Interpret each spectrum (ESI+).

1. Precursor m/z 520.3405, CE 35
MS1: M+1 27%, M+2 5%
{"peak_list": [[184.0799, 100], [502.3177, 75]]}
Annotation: Tentative composition C26H51NO7P+. A better scan would help confirm this. tR 39.7 min.

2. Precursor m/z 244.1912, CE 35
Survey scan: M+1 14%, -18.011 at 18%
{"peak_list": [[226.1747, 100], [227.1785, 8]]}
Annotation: Tentative composition C13H26NO3+. A better scan would help confirm this. Some main peaks are unassigned, so the spectrum may be mixed. tR 31.7 min.

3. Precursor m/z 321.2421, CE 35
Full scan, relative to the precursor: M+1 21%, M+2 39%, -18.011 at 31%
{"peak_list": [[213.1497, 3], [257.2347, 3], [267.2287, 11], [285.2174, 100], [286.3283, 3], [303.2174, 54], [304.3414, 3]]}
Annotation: Tentative composition C20H33O3+. A better scan would help confirm this. tR 33.4 min.

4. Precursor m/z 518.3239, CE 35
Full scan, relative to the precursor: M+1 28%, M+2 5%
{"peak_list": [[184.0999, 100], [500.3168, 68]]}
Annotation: Composition C26H49NO7P+; not identified further. A better scan would help confirm this. tR 37.9 min.
Assigned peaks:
- m/z 500.3168 C26H47NO6P+ (H2O lost)

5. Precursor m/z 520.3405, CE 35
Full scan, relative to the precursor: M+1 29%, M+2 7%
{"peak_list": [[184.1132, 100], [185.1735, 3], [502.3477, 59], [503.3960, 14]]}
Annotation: Tentative composition C26H51NO7P+. A better scan would help confirm this. tR 39.8 min.
Assigned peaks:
- m/z 184.1132 C13H14N+

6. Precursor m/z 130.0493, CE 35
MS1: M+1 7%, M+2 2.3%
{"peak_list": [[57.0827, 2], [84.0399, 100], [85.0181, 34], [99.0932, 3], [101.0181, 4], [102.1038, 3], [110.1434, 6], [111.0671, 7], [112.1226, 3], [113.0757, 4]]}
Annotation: Composition C5H8NO3+; not identified further. A better scan would help confirm this. tR 33.6 min.

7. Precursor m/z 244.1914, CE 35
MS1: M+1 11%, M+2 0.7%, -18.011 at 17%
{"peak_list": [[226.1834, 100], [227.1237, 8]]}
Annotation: Tentative composition C13H26NO3+. A better scan would help confirm this. tR 31.8 min.

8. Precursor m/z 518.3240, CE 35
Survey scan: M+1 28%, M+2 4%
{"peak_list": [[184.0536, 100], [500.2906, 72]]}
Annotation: Composition C26H49NO7P+; not identified further. A better scan would help confirm this. tR 37.8 min.

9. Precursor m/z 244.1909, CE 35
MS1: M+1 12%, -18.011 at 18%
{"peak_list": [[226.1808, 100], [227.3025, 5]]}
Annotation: Tentative composition C13H26NO3+. A better scan would help confirm this. tR 31.7 min.
Assigned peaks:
- m/z 226.1808 C13H24NO2+ (H2O lost)

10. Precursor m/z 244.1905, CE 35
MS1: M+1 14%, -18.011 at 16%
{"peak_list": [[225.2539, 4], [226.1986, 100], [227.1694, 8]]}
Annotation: Tentative composition C13H26NO3+. A better scan would help confirm this. Some main peaks are unassigned, so the spectrum may be mixed. tR 31.8 min.

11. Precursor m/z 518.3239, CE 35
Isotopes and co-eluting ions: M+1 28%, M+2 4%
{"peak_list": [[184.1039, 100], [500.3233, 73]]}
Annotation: Composition C26H49NO7P+; not identified further. A better scan would help confirm this. Some main peaks are unassigned, so the spectrum may be mixed. tR 37.9 min.

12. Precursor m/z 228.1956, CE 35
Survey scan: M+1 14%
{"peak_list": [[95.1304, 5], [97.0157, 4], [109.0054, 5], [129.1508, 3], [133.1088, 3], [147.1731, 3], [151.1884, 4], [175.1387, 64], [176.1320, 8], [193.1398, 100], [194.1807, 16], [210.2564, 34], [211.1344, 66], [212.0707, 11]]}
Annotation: Tentative composition C13H26NO2+. A better scan would help confirm this. Some main peaks are unassigned, so the spectrum may be mixed. tR 35.5 min.

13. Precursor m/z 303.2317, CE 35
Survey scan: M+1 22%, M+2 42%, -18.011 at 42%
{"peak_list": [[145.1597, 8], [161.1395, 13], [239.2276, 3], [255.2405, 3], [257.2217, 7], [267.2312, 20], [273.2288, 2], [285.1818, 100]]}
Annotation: Tentative composition C20H31O2+. Another ion of the same compound would help confirm this. Some main peaks are unassigned, so the spectrum may be mixed. tR 33.4 min.

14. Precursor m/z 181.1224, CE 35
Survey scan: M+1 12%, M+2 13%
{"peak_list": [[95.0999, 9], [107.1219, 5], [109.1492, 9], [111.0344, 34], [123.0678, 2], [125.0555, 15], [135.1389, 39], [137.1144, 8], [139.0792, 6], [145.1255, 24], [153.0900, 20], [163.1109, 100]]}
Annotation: Tentative composition C11H17O2+. This spectrum alone may not be enough to confirm it. tR 35.9 min.
Assigned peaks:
- m/z 153.0900 C9H13O2+ (C2H4 lost)
- m/z 163.1109 C11H15O+ (H2O lost)
Structure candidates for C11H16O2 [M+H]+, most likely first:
- 3-methyl-1-(7-oxabicyclo[2.2.1]heptan-2-yl)but-2-en-1-one, CC(C)=CC(=O)C1CC2CCC1O2, p=7%
- 2,2-dimethyl-5,6,7,8-tetrahydro-3H-chromen-4-one, CC1(C)CC(=O)C2=C(CCCC2)O1, p=4%
- other, p=89%

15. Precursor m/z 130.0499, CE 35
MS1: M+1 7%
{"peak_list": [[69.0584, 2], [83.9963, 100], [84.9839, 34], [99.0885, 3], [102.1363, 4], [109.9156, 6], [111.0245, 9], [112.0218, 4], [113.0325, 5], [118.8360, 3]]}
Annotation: Tentative composition C5H8NO3+. A better scan would help confirm this. Some main peaks are unassigned, so the spectrum may be mixed. tR 32.2 min.

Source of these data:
Listed for the study as a whole: Physcomitrium patens, blank sample
MS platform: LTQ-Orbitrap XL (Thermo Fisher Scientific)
Run details: strain: Gransden; tissue: gametophore; organism: Physcomitrium patens; treatment: 18O treatment
Study: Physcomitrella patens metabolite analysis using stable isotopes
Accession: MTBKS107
